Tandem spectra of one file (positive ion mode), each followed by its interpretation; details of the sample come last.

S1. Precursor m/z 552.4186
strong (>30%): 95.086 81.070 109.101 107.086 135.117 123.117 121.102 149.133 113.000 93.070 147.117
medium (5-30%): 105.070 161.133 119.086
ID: Formula candidates: C32H59NO4P+, score 0.77. The first would be C32H58NO4P as [M+H]+. Under C32H59NO4P+: peaks explained: 161.133 C12H17+, 149.133 C11H17+, 147.117 C11H15+, 135.117 C10H15+, 123.117 C9H15+, 121.102 C9H13+, 119.086 C9H11+, 113.000 CH6O4P+, 109.101 C8H13+, 107.086 C8H11+, 105.070 C8H9+, 95.086 C7H11+, 93.070 C7H9+, 81.070 C6H9+. RT = 20.6 min

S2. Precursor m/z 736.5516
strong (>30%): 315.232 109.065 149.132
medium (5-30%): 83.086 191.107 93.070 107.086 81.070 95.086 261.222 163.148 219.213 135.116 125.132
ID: Formula candidates: C46H74NO6+, score 0.62. The first would be C46H70O6 as [M+NH4]+. Under C46H74NO6+: main product ions: 315.232 C21H31O2+, 261.222 C18H29O+, 191.107 C12H15O2+, 163.148 C12H19+, 149.132 C11H17+, 135.116 C10H15+, 125.132 C9H17+, 109.065 C7H9O+, 107.086 C8H11+, 95.086 C7H11+, 93.070 C7H9+, 83.086 C6H11+, 81.070 C6H9+. RT = 21.9 min

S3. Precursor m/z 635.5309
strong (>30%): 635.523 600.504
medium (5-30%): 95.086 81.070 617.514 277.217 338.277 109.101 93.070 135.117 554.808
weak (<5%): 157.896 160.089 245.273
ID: Low-mass fragments fit 135.117 C10H15+, 109.101 C8H13+, 95.086 C7H11+, 93.070 C7H9+, 81.070 C6H9+. RT = 21.6 min

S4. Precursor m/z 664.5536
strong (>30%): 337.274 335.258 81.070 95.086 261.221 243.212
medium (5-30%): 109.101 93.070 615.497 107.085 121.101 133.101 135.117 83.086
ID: Tentative composition C40H74NO6+. RT = 20.7 min.
Assigned peaks: 81.070 C6H9+; 83.086 C6H11+; 93.070 C7H9+; 95.086 C7H11+; 107.085 C8H11+; 109.101 C8H13+; 121.101 C9H13+; 133.101 C10H13+; 135.117 C10H15+; 243.212 C18H27+; 261.221 C18H29O+; 335.258 C21H35O3+; 337.274 C21H37O3+; 615.497 C39H67O5+

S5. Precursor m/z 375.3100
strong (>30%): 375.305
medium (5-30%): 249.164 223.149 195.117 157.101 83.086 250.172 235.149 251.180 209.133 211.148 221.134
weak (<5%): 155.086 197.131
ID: Low-mass fragments fit 157.101 C12H13+, 155.086 C12H11+, 83.086 C6H11+. RT = 20.8 min

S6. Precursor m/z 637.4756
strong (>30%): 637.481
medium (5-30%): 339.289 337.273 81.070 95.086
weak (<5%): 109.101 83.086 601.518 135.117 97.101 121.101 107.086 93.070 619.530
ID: Low-mass fragments fit 135.117 C10H15+, 121.101 C9H13+, 109.101 C8H13+, 107.086 C8H11+, 97.101 C7H13+, 95.086 C7H11+, 93.070 C7H9+, 83.086 C6H11+, 81.070 C6H9+. RT = 21.3 min

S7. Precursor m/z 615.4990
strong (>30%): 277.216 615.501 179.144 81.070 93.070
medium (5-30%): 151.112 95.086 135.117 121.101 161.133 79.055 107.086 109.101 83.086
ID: Formula candidates: C39H67O5+, score 0.77. The first would be C39H66O5 as [M+H]+. Under C39H67O5+: peaks explained: 277.216 C18H29O2+, 179.144 C12H19O+, 161.133 C12H17+, 151.112 C10H15O+, 135.117 C10H15+, 121.101 C9H13+, 109.101 C8H13+, 107.086 C8H11+, 95.086 C7H11+, 93.070 C7H9+, 83.086 C6H11+, 81.070 C6H9+, 79.055 C6H7+. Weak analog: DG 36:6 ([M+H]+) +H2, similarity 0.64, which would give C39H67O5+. RT = 21.2 min

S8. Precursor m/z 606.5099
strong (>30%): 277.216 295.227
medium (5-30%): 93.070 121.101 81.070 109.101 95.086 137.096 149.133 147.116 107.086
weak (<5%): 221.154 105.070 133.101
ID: Tentative composition C37H68NO5+. RT = 20.8 min.
Assigned peaks: 81.070 C6H9+; 93.070 C7H9+; 95.086 C7H11+; 107.086 C8H11+; 109.101 C8H13+; 121.101 C9H13+; 137.096 C9H13O+; 147.116 C11H15+; 149.133 C11H17+; 221.154 C14H21O2+; 277.216 C18H29O2+; 295.227 C18H31O3+

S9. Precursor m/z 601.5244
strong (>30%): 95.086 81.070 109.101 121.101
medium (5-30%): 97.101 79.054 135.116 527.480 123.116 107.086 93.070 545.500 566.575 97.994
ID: C39H69O4+; most likely C39H70O5 as [M+H-H2O]+. No structure assigned. Class: Glycerolipids. RT = 21.3 min.
Assigned peaks: 79.054 C6H7+; 81.070 C6H9+; 93.070 C7H9+; 95.086 C7H11+; 97.101 C7H13+; 107.086 C8H11+; 109.101 C8H13+; 121.101 C9H13+; 123.116 C9H15+; 135.116 C10H15+; 527.480 C36H63O2+

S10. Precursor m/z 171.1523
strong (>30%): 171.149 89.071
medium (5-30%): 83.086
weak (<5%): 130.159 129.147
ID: C9H19N2O+; most likely C9H18N2O as [M+H]+. No structure assigned. RT = 20.3 min.
Assigned peaks: 83.086 C6H11+; 89.071 C3H9N2O+; 171.149 precursor

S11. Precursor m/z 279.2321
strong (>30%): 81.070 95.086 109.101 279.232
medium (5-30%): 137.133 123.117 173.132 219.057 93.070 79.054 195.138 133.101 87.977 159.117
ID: Probably FA 18:3, C18H30O2, as [M+H]+. RT = 21.3 min.
Assigned peaks: 79.054 C6H7+; 81.070 C6H9+; 93.070 C7H9+; 95.086 C7H11+; 109.101 C8H13+; 123.117 C9H15+; 133.101 C10H13+; 137.133 C10H17+; 195.138 C12H19O2+; 279.232 precursor

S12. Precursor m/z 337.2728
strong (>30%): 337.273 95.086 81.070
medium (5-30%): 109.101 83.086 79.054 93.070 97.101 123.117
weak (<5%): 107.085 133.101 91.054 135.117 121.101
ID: C21H37O3+; most likely C21H38O4 as [M+H-H2O]+. No structure assigned. RT = 22.5 min.
Assigned peaks: 79.054 C6H7+; 81.070 C6H9+; 83.086 C6H11+; 91.054 C7H7+; 93.070 C7H9+; 95.086 C7H11+; 97.101 C7H13+; 107.085 C8H11+; 109.101 C8H13+; 121.101 C9H13+; 123.117 C9H15+; 133.101 C10H13+; 135.117 C10H15+; 337.273 precursor

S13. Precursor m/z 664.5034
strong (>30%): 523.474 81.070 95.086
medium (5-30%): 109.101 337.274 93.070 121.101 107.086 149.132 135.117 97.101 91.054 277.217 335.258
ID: Low-mass fragments fit 149.132 C11H17+, 135.117 C10H15+, 121.101 C9H13+, 109.101 C8H13+, 107.086 C8H11+, 97.101 C7H13+, 95.086 C7H11+, 93.070 C7H9+, 91.054 C7H7+, 81.070 C6H9+. Formula candidates: C35H70NO10+, score 0.08. RT = 20.2 min

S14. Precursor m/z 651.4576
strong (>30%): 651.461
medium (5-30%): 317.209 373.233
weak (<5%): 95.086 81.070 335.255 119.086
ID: Tentative composition C39H64NaO6+. RT = 20.2 min.
Assigned peaks: 81.070 C6H9+; 95.086 C7H11+; 119.086 C9H11+; 317.209 C18H30NaO3+; 335.255 C19H36NaO3+; 373.233 C21H34NaO4+; 651.461 precursor

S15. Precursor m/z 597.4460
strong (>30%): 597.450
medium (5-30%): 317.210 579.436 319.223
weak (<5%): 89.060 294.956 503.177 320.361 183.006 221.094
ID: Mass differences fit H2O to 579.436. Formula candidates: C36H62NaO5+, score 0.88; C31H62N2NaO7+, score 0.11. The first would be C36H62O5 as [M+Na]+. Under C36H62NaO5+: peaks explained: 579.436 C36H60NaO4+, 319.223 C18H32NaO3+. RT = 20.4 min

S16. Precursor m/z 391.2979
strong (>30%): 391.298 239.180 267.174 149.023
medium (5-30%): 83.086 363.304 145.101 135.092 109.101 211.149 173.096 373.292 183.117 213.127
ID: Tentative composition C28H39O+. RT = 20.5 min.
Assigned peaks: 83.086 C6H11+; 109.101 C8H13+; 145.101 C11H13+; 173.096 C12H13O+; 183.117 C14H15+; 211.149 C16H19+; 213.127 C15H17O+; 239.180 C18H23+; 267.174 C19H23O+; 363.304 C27H39+; 391.298 precursor

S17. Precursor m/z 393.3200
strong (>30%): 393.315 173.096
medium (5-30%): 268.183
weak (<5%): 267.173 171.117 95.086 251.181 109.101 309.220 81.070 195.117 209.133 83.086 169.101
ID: Low-mass fragments fit 171.117 C13H15+, 169.101 C13H13+, 109.101 C8H13+, 95.086 C7H11+, 83.086 C6H11+, 81.070 C6H9+. RT = 20.9 min

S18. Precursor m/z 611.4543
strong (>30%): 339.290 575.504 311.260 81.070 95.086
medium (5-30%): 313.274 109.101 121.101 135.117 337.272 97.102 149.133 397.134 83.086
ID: Low-mass fragments fit 149.133 C11H17+, 135.117 C10H15+, 121.101 C9H13+, 109.101 C8H13+, 97.102 C7H13+, 95.086 C7H11+, 83.086 C6H11+, 81.070 C6H9+. RT = 21.2 min

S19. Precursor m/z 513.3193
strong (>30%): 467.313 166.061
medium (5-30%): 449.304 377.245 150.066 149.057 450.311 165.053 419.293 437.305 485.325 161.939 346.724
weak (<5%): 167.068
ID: Tentative composition C29H46NaO6+. Another ion of the same compound would help confirm this. RT = 21.2 min.
Assigned peaks: 149.057 C7H10NaO2+; 165.053 C7H10NaO3+; 167.068 C7H12NaO3+; 377.245 C24H34NaO2+; 449.304 C28H42NaO3+; 467.313 C28H44NaO4+; 485.325 C28H46NaO5+

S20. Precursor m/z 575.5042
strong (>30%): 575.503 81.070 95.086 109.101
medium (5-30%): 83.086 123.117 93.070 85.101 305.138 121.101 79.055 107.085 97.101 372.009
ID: Tentative composition C37H67O4+. The call may need more than this one scan. RT = 22.2 min.
Assigned peaks: 79.055 C6H7+; 81.070 C6H9+; 83.086 C6H11+; 85.101 C6H13+; 93.070 C7H9+; 95.086 C7H11+; 97.101 C7H13+; 107.085 C8H11+; 109.101 C8H13+; 121.101 C9H13+; 123.117 C9H15+; 575.503 precursor

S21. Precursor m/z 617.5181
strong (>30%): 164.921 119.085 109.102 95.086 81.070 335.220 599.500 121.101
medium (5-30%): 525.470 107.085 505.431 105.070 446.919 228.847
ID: Low-mass fragments fit 121.101 C9H13+, 119.085 C9H11+, 109.102 C8H13+, 107.085 C8H11+, 105.070 C8H9+, 95.086 C7H11+, 81.070 C6H9+. RT = 20.3 min

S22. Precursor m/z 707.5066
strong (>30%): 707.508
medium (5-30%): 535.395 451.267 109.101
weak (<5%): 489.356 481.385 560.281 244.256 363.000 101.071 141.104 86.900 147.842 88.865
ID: C39H72NaO9+; most likely C39H72O9 as [M+Na]+. No structure assigned. Another ion of the same compound would help confirm this. RT = 21.1 min.
Assigned peaks: 109.101 C8H13+; 451.267 C23H40NaO7+; 481.385 C27H54NaO5+; 489.356 C28H50NaO5+; 535.395 C30H56NaO6+; 707.508 precursor

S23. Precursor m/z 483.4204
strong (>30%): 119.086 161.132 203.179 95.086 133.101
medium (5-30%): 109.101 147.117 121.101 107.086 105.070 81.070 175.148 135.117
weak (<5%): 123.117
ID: Tentative composition C33H55O2+. RT = 20.0 min.
Assigned peaks: 81.070 C6H9+; 95.086 C7H11+; 105.070 C8H9+; 107.086 C8H11+; 109.101 C8H13+; 119.086 C9H11+; 121.101 C9H13+; 123.117 C9H15+; 133.101 C10H13+; 135.117 C10H15+; 147.117 C11H15+; 161.132 C12H17+; 175.148 C13H19+; 203.179 C15H23+

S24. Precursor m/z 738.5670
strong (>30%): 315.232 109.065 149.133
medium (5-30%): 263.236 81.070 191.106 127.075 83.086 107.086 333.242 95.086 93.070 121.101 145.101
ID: Formula candidates: C46H76NO6+, score 0.64. The first would be C46H72O6 as [M+NH4]+. Under C46H76NO6+: assigned ions: 333.242 C21H33O3+, 315.232 C21H31O2+, 263.236 C18H31O+, 191.106 C12H15O2+, 149.133 C11H17+, 145.101 C11H13+, 127.075 C7H11O2+, 121.101 C9H13+, 109.065 C7H9O+, 107.086 C8H11+, 95.086 C7H11+, 93.070 C7H9+, 83.086 C6H11+, 81.070 C6H9+. RT = 22.5 min

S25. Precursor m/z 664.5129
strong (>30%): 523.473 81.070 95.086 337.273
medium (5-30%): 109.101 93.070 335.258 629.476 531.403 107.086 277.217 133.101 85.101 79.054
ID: Tentative composition C39H70NO7+. RT = 20.2 min.
Assigned peaks: 79.054 C6H7+; 81.070 C6H9+; 85.101 C6H13+; 93.070 C7H9+; 95.086 C7H11+; 107.086 C8H11+; 109.101 C8H13+; 133.101 C10H13+; 277.217 C18H29O2+; 335.258 C21H35O3+; 337.273 C21H37O3+; 523.473 C33H63O4+; 531.403 C33H55O5+; 629.476 C39H65O6+

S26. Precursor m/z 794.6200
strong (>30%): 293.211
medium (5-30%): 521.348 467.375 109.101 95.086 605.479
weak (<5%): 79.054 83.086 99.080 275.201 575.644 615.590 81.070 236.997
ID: Low-mass fragments fit 109.101 C8H13+, 95.086 C7H11+. RT = 21.3 min

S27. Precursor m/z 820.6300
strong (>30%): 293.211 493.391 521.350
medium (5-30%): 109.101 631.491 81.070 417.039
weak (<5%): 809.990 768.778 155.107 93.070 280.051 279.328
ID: Low-mass fragments fit 109.101 C8H13+, 81.070 C6H9+. RT = 21.4 min

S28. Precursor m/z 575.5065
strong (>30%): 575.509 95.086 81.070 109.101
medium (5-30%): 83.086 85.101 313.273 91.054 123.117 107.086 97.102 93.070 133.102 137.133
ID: Low-mass fragments fit 137.133 C10H17+, 133.102 C10H13+, 123.117 C9H15+, 109.101 C8H13+, 107.086 C8H11+, 97.102 C7H13+, 95.086 C7H11+, 93.070 C7H9+, 91.054 C7H7+, 85.101 C6H13+, 83.086 C6H11+, 81.070 C6H9+. Formula candidates: C37H67O4+, score 0.21. RT = 21.3 min

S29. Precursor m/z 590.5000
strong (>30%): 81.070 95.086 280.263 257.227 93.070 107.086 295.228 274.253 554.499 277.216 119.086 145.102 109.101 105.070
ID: Formula candidates: C33H68NO7+, score 0.84. Under C33H68NO7+: peaks explained: 295.228 C18H31O3+, 280.263 C18H34NO+, 277.216 C18H29O2+, 274.253 C19H32N+, 257.227 C19H29+, 145.102 C11H13+, 119.086 C9H11+, 109.101 C8H13+, 107.086 C8H11+, 105.070 C8H9+, 95.086 C7H11+, 93.070 C7H9+, 81.070 C6H9+. RT = 20.5 min

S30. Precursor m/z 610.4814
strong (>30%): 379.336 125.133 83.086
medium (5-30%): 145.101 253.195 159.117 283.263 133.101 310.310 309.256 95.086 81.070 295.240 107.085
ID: Low-mass fragments fit 159.117 C12H15+, 145.101 C11H13+, 133.101 C10H13+, 125.133 C9H17+, 107.085 C8H11+, 95.086 C7H11+, 83.086 C6H11+, 81.070 C6H9+. Formula candidates: C39H64NO4+, score 0.36. RT = 21.6 min

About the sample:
Sample origin: Fusarium culmorum
Acquired on: Q-Exactive
Preparation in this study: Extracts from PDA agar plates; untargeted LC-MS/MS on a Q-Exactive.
Medium: PDA agar
Treatment: monoculture
Title: Fusarium - Serratia Interaction
